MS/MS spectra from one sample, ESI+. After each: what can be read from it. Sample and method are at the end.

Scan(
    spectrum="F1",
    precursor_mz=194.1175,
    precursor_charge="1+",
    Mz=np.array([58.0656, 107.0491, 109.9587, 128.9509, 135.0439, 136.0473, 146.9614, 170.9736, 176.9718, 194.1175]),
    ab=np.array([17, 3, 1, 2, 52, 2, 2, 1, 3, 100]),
    ion=["C3H8N+", "C7H7O+ (loss of C4H9NO)", "", "", "C8H7O2+ (loss of C3H9N)", "", "", "", "", "C11H16NO2+ (precursor)"]
)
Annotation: C11H16NO2+; most likely C11H16NO2 as [M]+. No structure assigned. Confidence 0.87. Observed at 3.6 min.
Chance of each structure for C11H16NO2 [M]+: (4-carboxyphenyl)methyl-trimethylazanium, C[N+](C)(C)Cc1ccc(C(=O)O)cc1 0.55; (3-carboxyphenyl)methyl-trimethylazanium, C[N+](C)(C)Cc1cccc(C(=O)O)c1 0.06; not listed 0.39

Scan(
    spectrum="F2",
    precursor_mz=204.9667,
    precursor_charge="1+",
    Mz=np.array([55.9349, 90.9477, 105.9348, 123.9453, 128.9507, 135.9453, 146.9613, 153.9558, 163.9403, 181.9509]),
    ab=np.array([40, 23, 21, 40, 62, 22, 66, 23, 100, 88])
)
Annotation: Likely inorganic or metal-containing ion. Confidence 0.80. Observed at 3.4 min.

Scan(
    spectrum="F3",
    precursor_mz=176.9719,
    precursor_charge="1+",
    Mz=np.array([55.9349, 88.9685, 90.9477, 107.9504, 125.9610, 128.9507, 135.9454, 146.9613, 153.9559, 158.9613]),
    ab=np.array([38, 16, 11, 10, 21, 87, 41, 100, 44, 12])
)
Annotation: Likely inorganic or metal-containing ion. Confidence 0.80. Observed at 3.6 min.

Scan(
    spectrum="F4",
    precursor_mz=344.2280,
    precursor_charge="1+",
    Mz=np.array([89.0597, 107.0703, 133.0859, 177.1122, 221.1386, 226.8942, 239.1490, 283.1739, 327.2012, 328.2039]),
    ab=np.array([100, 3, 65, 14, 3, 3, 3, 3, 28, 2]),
    ion=["C4H9O2+", "", "C6H13O3+", "C8H17O4+", "", "", "", "", "C14H31O8+ (loss of NH3)", ""]
)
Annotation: Tentatively heptaethylene glycol, OCCOCCOCCOCCOCCOCCOCCO (C14H30O8, [M+NH4]+). Class: Organooxygen compounds. Confidence 0.68. Observed at 3.5 min.
Chance of each structure for C14H30O8 [M+NH4]+: heptaethylene glycol, OCCOCCOCCOCCOCCOCCOCCO 0.68; not listed 0.32

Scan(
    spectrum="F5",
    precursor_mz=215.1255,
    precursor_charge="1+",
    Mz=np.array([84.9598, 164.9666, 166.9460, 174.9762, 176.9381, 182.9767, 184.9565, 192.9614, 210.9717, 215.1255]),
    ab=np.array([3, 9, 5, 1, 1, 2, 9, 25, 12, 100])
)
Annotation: Likely inorganic or metal-containing ion. Confidence 0.80. Observed at 3.4 min.

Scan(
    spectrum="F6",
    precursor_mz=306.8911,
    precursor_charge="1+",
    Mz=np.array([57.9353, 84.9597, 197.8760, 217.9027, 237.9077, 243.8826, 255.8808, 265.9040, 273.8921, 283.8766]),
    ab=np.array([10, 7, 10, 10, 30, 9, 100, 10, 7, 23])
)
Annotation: Likely inorganic or metal-containing ion. Confidence 0.80. Observed at 3.5 min.

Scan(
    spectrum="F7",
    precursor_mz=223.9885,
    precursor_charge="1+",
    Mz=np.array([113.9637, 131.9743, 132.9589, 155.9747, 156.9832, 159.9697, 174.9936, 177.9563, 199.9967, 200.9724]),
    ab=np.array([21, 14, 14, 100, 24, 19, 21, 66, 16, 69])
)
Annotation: Likely inorganic or metal-containing ion. Confidence 0.80. Observed at 3.5 min.

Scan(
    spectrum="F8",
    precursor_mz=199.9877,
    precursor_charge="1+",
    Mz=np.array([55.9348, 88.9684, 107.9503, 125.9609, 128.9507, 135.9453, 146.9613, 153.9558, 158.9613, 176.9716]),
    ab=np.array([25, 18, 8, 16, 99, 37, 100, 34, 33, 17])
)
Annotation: Likely inorganic or metal-containing ion. Confidence 0.80. Observed at 3.6 min.

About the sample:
Species: Homo sapiens
Acquired on: Q Exactive
Study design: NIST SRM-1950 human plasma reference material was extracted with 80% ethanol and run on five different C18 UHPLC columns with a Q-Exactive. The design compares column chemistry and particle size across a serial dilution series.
Extract: 80% ethanol
Dose: dilution factor 5
Material: serum (NIST SRM 1950)
Method: Luna 1.6 um C18 PS
Data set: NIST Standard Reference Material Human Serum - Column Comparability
